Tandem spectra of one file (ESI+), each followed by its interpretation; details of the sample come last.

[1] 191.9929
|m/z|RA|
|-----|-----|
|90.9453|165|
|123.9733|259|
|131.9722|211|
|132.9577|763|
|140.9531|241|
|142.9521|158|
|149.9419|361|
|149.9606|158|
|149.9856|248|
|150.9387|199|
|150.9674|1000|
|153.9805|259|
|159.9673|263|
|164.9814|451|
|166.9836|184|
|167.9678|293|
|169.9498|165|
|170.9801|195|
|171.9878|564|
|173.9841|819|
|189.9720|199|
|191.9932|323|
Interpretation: Likely inorganic or metal-containing ion. Estimated probability 0.65. tR 15.0 min.

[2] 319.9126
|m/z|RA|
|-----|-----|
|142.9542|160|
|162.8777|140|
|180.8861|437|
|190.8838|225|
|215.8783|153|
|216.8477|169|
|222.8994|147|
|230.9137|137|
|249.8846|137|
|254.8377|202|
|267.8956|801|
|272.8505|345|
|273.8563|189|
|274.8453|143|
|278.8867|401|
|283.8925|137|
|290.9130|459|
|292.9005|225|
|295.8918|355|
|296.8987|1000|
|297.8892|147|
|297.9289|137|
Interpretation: Likely inorganic or metal-containing ion. Estimated probability 0.65. tR 15.0 min.

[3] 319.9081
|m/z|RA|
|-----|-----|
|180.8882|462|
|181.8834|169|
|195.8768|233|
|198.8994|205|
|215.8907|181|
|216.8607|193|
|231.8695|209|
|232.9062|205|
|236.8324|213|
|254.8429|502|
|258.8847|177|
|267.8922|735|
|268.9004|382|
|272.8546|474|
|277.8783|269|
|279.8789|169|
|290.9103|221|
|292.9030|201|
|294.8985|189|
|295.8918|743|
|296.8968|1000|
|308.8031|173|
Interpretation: Likely inorganic or metal-containing ion. Estimated probability 0.65. tR 15.0 min.

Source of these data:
Sample origin: Mus musculus
Acquired on: maXis
Study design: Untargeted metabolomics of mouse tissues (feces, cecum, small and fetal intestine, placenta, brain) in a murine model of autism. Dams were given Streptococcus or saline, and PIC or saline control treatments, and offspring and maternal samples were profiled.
Project: CalTech murine model autism study
